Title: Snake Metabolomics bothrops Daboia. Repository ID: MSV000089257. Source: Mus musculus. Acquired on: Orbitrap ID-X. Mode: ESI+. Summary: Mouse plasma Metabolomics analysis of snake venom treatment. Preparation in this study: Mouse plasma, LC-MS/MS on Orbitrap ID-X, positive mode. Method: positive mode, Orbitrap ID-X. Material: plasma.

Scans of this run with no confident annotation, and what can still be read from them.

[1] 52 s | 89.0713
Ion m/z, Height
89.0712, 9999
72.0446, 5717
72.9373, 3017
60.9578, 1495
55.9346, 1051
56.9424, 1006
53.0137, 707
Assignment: Ion C3H9N2O+, likely [M+H]+ of C3H8N2O; structure open.

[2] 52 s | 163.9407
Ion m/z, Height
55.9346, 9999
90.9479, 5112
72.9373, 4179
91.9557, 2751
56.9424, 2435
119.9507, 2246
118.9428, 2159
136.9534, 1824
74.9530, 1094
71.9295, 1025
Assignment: Reads as inorganic or metal-containing ion.

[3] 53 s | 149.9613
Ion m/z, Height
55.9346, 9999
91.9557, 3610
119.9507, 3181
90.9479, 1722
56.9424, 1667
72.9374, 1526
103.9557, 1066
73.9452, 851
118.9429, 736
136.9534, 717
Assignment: Reads as inorganic or metal-containing ion.

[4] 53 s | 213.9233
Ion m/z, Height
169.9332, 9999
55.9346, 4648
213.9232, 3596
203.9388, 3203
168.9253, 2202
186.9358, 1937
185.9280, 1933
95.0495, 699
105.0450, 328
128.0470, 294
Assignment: Reads as inorganic or metal-containing ion.

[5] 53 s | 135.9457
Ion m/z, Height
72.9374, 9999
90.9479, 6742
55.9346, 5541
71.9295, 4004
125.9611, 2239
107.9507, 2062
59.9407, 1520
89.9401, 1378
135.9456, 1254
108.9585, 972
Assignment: Reads as inorganic or metal-containing ion.

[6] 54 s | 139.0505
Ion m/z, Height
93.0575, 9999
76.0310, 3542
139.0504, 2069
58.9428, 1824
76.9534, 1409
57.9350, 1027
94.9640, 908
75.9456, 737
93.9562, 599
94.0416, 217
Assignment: Ion C6H7N2O2+, likely [M+H]+ of C6H6N2O2; structure open.

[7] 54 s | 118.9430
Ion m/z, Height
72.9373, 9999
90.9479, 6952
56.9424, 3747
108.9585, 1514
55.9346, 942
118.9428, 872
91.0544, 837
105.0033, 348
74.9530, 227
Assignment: Reads as inorganic or metal-containing ion.

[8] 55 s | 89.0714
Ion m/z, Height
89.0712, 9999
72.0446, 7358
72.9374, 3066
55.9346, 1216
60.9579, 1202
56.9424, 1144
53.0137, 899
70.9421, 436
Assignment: Ion C3H9N2O+, likely [M+H]+ of C3H8N2O; structure open.

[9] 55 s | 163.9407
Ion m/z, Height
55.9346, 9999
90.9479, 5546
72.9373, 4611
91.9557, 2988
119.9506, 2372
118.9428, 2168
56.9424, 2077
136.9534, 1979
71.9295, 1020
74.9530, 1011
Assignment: Reads as inorganic or metal-containing ion.

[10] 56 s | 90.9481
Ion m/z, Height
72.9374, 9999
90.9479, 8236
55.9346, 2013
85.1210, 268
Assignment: Reads as inorganic or metal-containing ion. A better scan would help confirm this.

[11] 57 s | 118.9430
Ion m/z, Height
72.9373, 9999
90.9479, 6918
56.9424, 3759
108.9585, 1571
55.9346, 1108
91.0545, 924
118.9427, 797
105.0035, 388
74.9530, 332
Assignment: Reads as inorganic or metal-containing ion.

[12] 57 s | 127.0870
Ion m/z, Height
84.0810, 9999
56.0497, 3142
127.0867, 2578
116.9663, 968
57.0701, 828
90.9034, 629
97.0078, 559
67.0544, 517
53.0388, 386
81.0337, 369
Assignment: Ion C6H11N2O+, likely [M+H]+ of C6H10N2O; structure open.
Structure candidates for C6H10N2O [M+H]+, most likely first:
C=CC1NC(=O)NC1C (in silico), p=0.14
4-ethyl-5,6-dihydro-1H-pyrimidin-2-one, CCC1=NC(=O)NCC1, p=0.10
5-ethyl-3,4-dihydro-1H-pyrimidin-2-one, CCC1=CNC(=O)NC1, p=0.06
5-ethyl-4-methyl-1,3-oxazol-2-amine, CCc1oc(N)nc1C, p=0.04
4-ethyl-5-methyl-1,3-oxazol-2-amine, CCc1nc(N)oc1C, p=0.04
not listed, p=0.62
Peaks:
127.0867 precursor
84.0810 C5H10N+ (loss of HNCO)
67.0544 C5H7+ (loss of CH4N2O)
57.0701 C4H9+ (loss of C2H2N2O)
56.0497 C3H6N+ (loss of C3H5NO)

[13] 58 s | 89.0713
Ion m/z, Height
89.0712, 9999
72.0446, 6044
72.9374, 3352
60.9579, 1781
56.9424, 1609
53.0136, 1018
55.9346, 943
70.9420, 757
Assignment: Ion C3H9N2O+, likely [M+H]+ of C3H8N2O; structure open.

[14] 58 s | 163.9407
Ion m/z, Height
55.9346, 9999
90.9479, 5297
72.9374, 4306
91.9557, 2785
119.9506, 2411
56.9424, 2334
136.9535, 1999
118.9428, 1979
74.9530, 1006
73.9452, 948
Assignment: Reads as inorganic or metal-containing ion.

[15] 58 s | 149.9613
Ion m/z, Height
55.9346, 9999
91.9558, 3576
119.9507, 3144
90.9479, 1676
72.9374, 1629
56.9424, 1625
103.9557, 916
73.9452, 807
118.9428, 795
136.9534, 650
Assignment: Reads as inorganic or metal-containing ion.

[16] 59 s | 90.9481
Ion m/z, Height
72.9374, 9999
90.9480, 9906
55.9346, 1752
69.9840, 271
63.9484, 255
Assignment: Reads as inorganic or metal-containing ion. A better scan would help confirm this.

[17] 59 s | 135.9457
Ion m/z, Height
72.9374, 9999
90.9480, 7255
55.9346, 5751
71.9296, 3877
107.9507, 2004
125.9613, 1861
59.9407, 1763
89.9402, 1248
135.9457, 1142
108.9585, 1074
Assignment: Reads as inorganic or metal-containing ion.

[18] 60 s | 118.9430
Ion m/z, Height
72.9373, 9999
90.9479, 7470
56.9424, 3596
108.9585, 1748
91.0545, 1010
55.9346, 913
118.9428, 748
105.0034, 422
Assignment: Reads as inorganic or metal-containing ion.

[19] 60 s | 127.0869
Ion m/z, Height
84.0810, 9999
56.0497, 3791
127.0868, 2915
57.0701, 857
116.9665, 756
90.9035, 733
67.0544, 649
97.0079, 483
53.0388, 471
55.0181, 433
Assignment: Ion C6H11N2O+, likely [M+H]+ of C6H10N2O; structure open.
Structure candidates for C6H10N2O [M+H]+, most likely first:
C=CC1NC(=O)NC1C (in silico), p=0.14
4-ethyl-5,6-dihydro-1H-pyrimidin-2-one, CCC1=NC(=O)NCC1, p=0.10
5-ethyl-3,4-dihydro-1H-pyrimidin-2-one, CCC1=CNC(=O)NC1, p=0.06
5-ethyl-4-methyl-1,3-oxazol-2-amine, CCc1oc(N)nc1C, p=0.04
4-ethyl-5-methyl-1,3-oxazol-2-amine, CCc1nc(N)oc1C, p=0.04
not listed, p=0.62
Peaks:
127.0868 precursor
84.0810 C5H10N+ (loss of HNCO)
67.0544 C5H7+ (loss of CH4N2O)
57.0701 C4H9+ (loss of C2H2N2O)
56.0497 C3H6N+ (loss of C3H5NO)
55.0181 C3H3O+ (loss of C3H8N2)
53.0388 C4H5+ (loss of C2H6N2O)

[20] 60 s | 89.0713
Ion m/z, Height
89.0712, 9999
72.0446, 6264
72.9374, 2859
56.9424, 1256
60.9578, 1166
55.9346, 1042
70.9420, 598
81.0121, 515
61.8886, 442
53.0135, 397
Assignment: Ion C3H9N2O+, likely [M+H]+ of C3H8N2O; structure open.

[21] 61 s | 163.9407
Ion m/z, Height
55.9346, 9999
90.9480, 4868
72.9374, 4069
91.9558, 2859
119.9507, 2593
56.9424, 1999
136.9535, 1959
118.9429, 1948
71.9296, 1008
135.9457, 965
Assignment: Reads as inorganic or metal-containing ion.

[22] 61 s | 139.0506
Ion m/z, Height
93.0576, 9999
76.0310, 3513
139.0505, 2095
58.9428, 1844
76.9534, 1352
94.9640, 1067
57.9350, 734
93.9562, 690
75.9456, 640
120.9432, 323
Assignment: Ion C6H7N2O2+, likely [M+H]+ of C6H6N2O2; structure open.

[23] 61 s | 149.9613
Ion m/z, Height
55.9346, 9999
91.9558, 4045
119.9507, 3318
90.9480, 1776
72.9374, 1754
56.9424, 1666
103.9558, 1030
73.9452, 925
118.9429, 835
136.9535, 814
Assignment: Reads as inorganic or metal-containing ion.

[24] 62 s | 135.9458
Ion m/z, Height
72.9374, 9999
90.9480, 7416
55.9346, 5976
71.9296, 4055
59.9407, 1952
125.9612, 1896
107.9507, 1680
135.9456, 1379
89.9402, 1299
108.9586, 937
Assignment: Reads as inorganic or metal-containing ion.

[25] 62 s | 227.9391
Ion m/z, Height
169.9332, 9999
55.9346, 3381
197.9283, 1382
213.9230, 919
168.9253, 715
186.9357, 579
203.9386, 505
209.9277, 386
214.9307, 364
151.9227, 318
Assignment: Reads as inorganic or metal-containing ion.

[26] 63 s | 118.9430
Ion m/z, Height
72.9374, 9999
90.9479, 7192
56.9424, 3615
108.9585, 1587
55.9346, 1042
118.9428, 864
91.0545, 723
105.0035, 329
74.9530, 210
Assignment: Reads as inorganic or metal-containing ion.

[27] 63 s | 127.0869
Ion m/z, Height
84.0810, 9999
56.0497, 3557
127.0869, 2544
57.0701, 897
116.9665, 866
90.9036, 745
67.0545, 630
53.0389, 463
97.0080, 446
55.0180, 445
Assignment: Ion C6H11N2O+, likely [M+H]+ of C6H10N2O; structure open.
Structure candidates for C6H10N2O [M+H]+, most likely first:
C=CC1NC(=O)NC1C (in silico), p=0.14
4-ethyl-5,6-dihydro-1H-pyrimidin-2-one, CCC1=NC(=O)NCC1, p=0.10
5-ethyl-3,4-dihydro-1H-pyrimidin-2-one, CCC1=CNC(=O)NC1, p=0.06
5-ethyl-4-methyl-1,3-oxazol-2-amine, CCc1oc(N)nc1C, p=0.04
4-ethyl-5-methyl-1,3-oxazol-2-amine, CCc1nc(N)oc1C, p=0.04
not listed, p=0.62
Peaks:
127.0869 precursor
84.0810 C5H10N+ (loss of HNCO)
67.0545 C5H7+ (loss of CH4N2O)
57.0701 C4H9+ (loss of C2H2N2O)
56.0497 C3H6N+ (loss of C3H5NO)
55.0180 C3H3O+ (loss of C3H8N2)
53.0389 C4H5+ (loss of C2H6N2O)

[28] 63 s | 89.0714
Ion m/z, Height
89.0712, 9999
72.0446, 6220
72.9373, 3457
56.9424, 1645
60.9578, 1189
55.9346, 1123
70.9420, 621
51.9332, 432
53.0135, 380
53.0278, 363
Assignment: Ion C3H9N2O+, likely [M+H]+ of C3H8N2O; structure open.

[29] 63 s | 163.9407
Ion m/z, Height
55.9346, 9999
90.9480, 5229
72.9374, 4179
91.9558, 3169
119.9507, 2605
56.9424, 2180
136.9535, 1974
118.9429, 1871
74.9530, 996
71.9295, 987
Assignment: Reads as inorganic or metal-containing ion.

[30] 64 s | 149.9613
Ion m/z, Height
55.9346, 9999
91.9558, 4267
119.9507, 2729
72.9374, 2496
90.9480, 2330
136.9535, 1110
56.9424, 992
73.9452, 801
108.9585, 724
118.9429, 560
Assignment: Reads as inorganic or metal-containing ion.

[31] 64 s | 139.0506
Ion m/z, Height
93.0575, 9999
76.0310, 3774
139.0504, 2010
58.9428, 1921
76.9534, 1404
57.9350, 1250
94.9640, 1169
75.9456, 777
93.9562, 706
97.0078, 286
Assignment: Ion C6H7N2O2+, likely [M+H]+ of C6H6N2O2; structure open.

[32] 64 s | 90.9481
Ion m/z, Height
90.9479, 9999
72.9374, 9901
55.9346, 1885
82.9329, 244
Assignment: Reads as inorganic or metal-containing ion. A better scan would help confirm this.

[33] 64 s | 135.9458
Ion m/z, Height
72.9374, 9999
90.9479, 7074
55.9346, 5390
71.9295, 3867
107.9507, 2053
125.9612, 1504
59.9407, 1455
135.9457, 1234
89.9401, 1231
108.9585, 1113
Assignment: Reads as inorganic or metal-containing ion.

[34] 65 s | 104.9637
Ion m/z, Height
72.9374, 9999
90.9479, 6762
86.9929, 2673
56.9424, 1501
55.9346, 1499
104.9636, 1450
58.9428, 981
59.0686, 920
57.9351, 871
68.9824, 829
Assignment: Reads as inorganic or metal-containing ion.
